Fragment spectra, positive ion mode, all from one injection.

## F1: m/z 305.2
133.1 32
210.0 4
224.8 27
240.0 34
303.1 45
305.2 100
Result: Ion formula probably C18H34NaO2+. Another ion of the same compound would help confirm this. Retention 8.6 min.

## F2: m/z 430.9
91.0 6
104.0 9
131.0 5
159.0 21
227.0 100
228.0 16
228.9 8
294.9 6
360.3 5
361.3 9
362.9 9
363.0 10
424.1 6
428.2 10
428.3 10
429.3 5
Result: Likely inorganic or metal-containing ion. Retention 8.7 min.

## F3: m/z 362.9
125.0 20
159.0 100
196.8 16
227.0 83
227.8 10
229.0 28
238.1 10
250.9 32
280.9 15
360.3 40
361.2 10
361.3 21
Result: Likely inorganic or metal-containing ion. Retention 8.8 min.

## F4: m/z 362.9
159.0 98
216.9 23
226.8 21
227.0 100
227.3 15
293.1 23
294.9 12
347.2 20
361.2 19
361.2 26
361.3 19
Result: Likely inorganic or metal-containing ion. A better scan would help confirm this. Retention 9.2 min.

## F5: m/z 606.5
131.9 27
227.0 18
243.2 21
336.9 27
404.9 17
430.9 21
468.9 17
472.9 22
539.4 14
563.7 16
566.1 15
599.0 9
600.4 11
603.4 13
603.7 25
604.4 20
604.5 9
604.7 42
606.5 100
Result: Likely inorganic or metal-containing ion. Retention 9.2 min.

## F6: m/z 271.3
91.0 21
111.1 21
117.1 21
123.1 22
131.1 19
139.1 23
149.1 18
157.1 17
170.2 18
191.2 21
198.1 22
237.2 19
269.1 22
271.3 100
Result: Ion formula probably C17H35O2+. A better scan would help confirm this. Retention 8.1 min.

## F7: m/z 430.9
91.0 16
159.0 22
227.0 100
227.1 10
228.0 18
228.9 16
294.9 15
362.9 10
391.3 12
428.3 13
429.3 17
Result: Likely inorganic or metal-containing ion. Retention 8.6 min.

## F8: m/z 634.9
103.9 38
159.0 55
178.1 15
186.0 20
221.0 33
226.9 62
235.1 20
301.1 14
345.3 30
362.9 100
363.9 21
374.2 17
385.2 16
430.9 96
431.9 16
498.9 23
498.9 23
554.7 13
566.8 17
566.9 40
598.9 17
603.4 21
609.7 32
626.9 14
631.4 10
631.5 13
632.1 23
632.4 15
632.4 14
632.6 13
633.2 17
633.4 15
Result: Likely inorganic or metal-containing ion. Retention 8.6 min.

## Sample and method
Organism: Homo sapiens
Mass spectrometer: maXis
Preparation in this study: Skin swabs extracted in 50% ethanol, analysed by LC-MS/MS on a Bruker maXis qTOF.
Run details: time: day 10; material: facial skin swab
Project: 3D molecular analysis of skin surface Time Course -man-Face. MS/MS Data
